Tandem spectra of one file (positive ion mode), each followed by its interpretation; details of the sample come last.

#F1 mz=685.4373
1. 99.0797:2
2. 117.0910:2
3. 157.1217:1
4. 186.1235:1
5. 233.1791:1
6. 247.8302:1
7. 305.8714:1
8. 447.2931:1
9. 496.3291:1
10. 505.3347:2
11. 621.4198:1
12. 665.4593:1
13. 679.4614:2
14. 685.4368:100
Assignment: Tentative composition C42H63NaO4P+. This ion alone may not settle the call. Retention 10.3 min.

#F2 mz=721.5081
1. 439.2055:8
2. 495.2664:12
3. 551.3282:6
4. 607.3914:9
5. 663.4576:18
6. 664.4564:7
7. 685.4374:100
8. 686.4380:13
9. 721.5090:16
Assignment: Tentative composition C44H70N2O4P+. This ion alone may not settle the call. Some main peaks are unassigned, so the spectrum may be mixed. Retention 10.3 min.

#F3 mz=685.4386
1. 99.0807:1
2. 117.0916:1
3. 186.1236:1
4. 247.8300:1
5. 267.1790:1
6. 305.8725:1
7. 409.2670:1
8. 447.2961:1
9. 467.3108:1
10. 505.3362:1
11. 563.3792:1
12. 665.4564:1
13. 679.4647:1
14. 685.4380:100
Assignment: Tentative composition C42H63NaO4P+. This ion alone may not settle the call. Retention 10.3 min.

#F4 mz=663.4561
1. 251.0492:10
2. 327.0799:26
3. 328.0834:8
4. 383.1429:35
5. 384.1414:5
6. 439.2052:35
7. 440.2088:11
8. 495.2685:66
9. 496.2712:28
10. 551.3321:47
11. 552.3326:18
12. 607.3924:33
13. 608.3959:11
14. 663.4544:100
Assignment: Composition C42H64O4P+; not identified further. Retention 10.3 min.

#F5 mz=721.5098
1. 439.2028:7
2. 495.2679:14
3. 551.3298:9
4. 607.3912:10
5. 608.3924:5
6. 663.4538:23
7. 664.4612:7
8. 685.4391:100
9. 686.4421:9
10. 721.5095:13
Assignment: Tentative composition C44H70N2O4P+. This ion alone may not settle the call. Some main peaks are unassigned, so the spectrum may be mixed. Retention 10.3 min.

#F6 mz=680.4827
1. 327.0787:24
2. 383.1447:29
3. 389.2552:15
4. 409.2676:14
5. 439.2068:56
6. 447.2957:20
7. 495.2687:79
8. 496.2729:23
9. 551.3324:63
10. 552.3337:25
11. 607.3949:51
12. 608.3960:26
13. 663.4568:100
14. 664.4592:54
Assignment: Tentative composition C42H67NO4P+. A better scan would help confirm this. Retention 10.3 min.

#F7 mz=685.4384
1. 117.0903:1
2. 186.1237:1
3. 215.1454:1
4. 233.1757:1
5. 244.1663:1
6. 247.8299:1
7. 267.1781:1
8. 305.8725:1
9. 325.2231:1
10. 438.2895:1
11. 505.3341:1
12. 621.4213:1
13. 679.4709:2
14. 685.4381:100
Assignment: Tentative composition C42H63NaO4P+. This ion alone may not settle the call. Retention 10.3 min.

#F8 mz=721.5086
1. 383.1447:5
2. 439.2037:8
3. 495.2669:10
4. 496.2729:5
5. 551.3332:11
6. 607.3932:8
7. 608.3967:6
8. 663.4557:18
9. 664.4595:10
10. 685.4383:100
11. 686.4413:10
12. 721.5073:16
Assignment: Tentative composition C44H70N2O4P+. This ion alone may not settle the call. Some main peaks are unassigned, so the spectrum may be mixed. Retention 10.3 min.

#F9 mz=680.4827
1. 117.0901:14
2. 327.0804:16
3. 365.1371:15
4. 383.1410:21 <C22H24O4P+>
5. 389.2532:14
6. 439.2049:40 <C26H32O4P+>
7. 495.2676:56 <C30H40O4P+>
8. 496.2694:19
9. 551.3301:39 <C34H48O4P+>
10. 552.3355:20 <C34H49O4P+•>
11. 607.3923:35 <C38H56O4P+ (loss of C4H11N)>
12. 608.3986:14
13. 663.4557:100 <C42H64O4P+ (loss of NH3)>
14. 664.4589:55 <C42H65O4P+•>
Assignment: [M+NH4]+ of C42H63O4P, probably Tris(2,4-di-tert-butylphenyl)phosphate, CC(C)(C)c1ccc(OP(=O)(Oc2ccc(C(C)(C)C)cc2C(C)(C)C)Oc2ccc(C(C)(C)C)cc2C(C)(C)C)c(C(C)(C)C)c1. Estimated probability 0.73. Retention 10.3 min.
Possible structures for C42H63O4P [M+NH4]+ (probability): 73% Tris(2,4-di-tert-butylphenyl)phosphate, CC(C)(C)c1ccc(OP(=O)(Oc2ccc(C(C)(C)C)cc2C(C)(C)C)Oc2ccc(C(C)(C)C)cc2C(C)(C)C)c(C(C)(C)C)c1; 27% not listed

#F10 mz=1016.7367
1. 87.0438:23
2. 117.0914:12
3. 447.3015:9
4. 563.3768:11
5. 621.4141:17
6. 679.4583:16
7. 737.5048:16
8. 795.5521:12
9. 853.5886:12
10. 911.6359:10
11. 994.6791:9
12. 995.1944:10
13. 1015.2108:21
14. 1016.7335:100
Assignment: Small ions: 117.0914 C6H13O2+, 87.0438 C4H7O2+. Retention 10.3 min.

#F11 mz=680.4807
1. 117.0905:21
2. 247.8317:15
3. 365.1384:20
4. 383.1428:16
5. 389.2494:17
6. 409.2669:15
7. 439.2048:31 <C26H32O4P+>
8. 447.2952:18
9. 495.2667:58 <C30H40O4P+>
10. 505.3357:20
11. 551.3295:46 <C34H48O4P+>
12. 607.3919:47 <C38H56O4P+ (loss of C4H11N)>
13. 663.4537:100 <C42H64O4P+ (loss of NH3)>
14. 664.4583:51 <C42H65O4P+•>
Assignment: [M+NH4]+ of C42H63O4P; best candidate, uncertain: Tris(2,4-di-tert-butylphenyl)phosphate, CC(C)(C)c1ccc(OP(=O)(Oc2ccc(C(C)(C)C)cc2C(C)(C)C)Oc2ccc(C(C)(C)C)cc2C(C)(C)C)c(C(C)(C)C)c1. Likely class: Organic phosphoric acids and derivatives. Estimated probability 0.68. Retention 10.3 min.
Possible structures for C42H63O4P [M+NH4]+ (probability): 68% Tris(2,4-di-tert-butylphenyl)phosphate, CC(C)(C)c1ccc(OP(=O)(Oc2ccc(C(C)(C)C)cc2C(C)(C)C)Oc2ccc(C(C)(C)C)cc2C(C)(C)C)c(C(C)(C)C)c1; 32% not listed

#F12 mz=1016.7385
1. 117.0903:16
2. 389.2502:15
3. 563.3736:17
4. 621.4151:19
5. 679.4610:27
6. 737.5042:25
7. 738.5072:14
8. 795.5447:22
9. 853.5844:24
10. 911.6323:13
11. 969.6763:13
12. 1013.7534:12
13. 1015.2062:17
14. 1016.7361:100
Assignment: Unassigned. Retention 10.3 min.

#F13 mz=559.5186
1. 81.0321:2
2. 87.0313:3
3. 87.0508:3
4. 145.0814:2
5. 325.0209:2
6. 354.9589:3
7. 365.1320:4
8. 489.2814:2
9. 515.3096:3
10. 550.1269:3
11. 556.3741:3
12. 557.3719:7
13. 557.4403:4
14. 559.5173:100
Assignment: Composition C34H68N2NaO2+; not identified further. This ion alone may not settle the call. Retention 10.4 min.

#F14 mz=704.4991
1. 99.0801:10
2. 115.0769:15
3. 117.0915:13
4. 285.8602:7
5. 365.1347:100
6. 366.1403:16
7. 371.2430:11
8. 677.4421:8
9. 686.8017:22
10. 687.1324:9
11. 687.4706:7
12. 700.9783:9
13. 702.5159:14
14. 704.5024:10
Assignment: Ranked ion formulas (unconfirmed): C43H66N3O5+, score 0.12. Small ions: 117.0915 C6H13O2+. Retention 10.4 min.

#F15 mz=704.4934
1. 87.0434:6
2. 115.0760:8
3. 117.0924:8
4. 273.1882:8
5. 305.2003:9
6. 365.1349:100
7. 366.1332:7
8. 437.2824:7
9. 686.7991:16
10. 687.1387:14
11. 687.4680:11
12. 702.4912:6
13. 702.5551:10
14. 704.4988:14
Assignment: Neutral losses: NH3 to 687.4680. Small ions: 115.0760 C6H11O2+, 87.0434 C4H7O2+. Retention 10.4 min.

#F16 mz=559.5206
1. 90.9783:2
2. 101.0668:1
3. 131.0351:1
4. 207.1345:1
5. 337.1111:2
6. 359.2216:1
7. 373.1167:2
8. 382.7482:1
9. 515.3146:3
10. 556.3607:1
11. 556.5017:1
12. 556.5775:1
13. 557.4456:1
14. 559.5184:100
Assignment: Composition C34H68N2NaO2+; not identified further. This ion alone may not settle the call. Retention 10.4 min.

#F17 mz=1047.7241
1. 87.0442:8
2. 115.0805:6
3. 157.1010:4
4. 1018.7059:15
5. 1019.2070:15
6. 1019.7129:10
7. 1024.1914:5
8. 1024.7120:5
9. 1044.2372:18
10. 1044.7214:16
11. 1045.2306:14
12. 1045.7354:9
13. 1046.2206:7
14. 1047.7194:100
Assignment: Small ions: 157.1010 C12H13+, 87.0442 C4H7O2+. Retention 10.4 min.

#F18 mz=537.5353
1. 281.2975:13
2. 282.2800:100 <C18H36NO+>
3. 283.2852:30
4. 284.2830:4
5. 299.3079:14
6. 300.3146:6
7. 310.3126:5
8. 537.5345:61 <precursor>
Assignment: [M+H]+ of C34H68N2O2; a weak lead is N-[2-(hexadecanoylamino)ethyl]hexadecanamide, CCCCCCCCCCCCCCCC(=O)NCCNC(=O)CCCCCCCCCCCCCCC or something close to it. Likely class: Fatty Acyls. Estimated probability 0.66. Retention 10.4 min.
Possible structures for C34H68N2O2 [M+H]+ (probability): 66% N-[2-(hexadecanoylamino)ethyl]hexadecanamide, CCCCCCCCCCCCCCCC(=O)NCCNC(=O)CCCCCCCCCCCCCCC; 34% not listed

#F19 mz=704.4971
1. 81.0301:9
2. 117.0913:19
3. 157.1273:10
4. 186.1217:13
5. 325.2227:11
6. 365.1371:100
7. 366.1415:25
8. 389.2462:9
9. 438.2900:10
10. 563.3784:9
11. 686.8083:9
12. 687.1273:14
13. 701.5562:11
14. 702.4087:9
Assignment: Small ions: 117.0913 C6H13O2+. Retention 10.4 min.

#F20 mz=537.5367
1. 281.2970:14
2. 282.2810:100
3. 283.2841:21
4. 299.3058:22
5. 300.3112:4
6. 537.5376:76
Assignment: Composition C34H69N2O2+; not identified further. A better scan would help confirm this. Retention 10.5 min.

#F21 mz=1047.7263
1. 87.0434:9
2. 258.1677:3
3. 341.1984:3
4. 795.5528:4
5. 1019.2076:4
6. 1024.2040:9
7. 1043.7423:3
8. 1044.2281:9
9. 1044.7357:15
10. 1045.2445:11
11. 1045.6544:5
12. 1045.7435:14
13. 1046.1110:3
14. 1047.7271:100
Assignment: Small ions: 87.0434 C4H7O2+. Retention 10.5 min.

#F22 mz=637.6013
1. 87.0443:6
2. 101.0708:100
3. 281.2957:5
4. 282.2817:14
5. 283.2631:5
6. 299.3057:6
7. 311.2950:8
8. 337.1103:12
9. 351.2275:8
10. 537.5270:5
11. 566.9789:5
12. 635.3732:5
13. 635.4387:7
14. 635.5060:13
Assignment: Reads as inorganic or metal-containing ion. A better scan would help confirm this. Estimated probability 0.75. Retention 10.5 min.

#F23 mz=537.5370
1. 281.2961:18 <C18H37N2+>
2. 282.2803:100 <C18H36NO+>
3. 283.2833:18
4. 299.3071:24
5. 537.5368:84 <precursor>
Assignment: [M+H]+ of C34H68N2O2; a weak lead is N-[2-(hexadecanoylamino)ethyl]hexadecanamide, CCCCCCCCCCCCCCCC(=O)NCCNC(=O)CCCCCCCCCCCCCCC or something close to it. Likely class: Fatty Acyls. Estimated probability 0.68. Retention 10.5 min.
Possible structures for C34H68N2O2 [M+H]+ (probability): 68% N-[2-(hexadecanoylamino)ethyl]hexadecanamide, CCCCCCCCCCCCCCCC(=O)NCCNC(=O)CCCCCCCCCCCCCCC; 32% not listed

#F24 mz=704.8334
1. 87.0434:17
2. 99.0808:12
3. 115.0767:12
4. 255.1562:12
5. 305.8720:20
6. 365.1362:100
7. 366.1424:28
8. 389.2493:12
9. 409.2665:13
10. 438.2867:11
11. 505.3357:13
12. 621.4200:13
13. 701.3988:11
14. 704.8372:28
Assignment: Small ions: 99.0808 C6H11O+, 87.0434 C4H7O2+. Retention 10.5 min.

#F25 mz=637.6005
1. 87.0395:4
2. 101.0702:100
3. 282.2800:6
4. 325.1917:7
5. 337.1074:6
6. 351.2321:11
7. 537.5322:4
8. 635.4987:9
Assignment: Reads as inorganic or metal-containing ion. A better scan would help confirm this. Estimated probability 0.78. Retention 10.5 min.

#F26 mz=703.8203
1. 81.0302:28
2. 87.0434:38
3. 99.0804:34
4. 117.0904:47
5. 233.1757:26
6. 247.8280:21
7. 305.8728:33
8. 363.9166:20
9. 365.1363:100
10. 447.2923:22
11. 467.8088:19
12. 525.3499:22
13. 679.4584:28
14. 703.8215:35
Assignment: Small ions: 99.0804 C6H11O+, 87.0434 C4H7O2+. Retention 10.5 min.

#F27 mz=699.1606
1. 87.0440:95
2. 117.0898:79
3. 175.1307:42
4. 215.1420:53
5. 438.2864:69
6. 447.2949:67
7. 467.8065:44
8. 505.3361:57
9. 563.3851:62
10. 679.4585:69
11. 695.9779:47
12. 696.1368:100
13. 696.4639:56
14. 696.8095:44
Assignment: Small ions: 87.0440 C4H7O2+. Retention 10.5 min.

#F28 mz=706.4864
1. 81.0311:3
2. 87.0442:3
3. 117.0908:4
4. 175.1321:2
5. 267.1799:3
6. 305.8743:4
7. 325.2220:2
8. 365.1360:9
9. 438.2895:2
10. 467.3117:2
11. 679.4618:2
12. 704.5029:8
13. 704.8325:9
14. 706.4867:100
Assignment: Small ions: 87.0442 C4H7O2+. Retention 10.5 min.

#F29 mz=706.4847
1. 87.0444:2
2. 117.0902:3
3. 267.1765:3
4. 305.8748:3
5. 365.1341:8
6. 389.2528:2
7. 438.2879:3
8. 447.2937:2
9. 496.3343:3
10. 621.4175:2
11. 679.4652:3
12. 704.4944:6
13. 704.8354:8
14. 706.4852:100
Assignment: Small ions: 87.0444 C4H7O2+. Retention 10.6 min.

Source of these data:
Organism: Homo sapiens
Acquired on: maXis
Preparation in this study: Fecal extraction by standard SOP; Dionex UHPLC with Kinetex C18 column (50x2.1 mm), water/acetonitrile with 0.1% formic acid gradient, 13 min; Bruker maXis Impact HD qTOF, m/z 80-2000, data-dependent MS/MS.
Material: feces
Study: Danone fermentation study
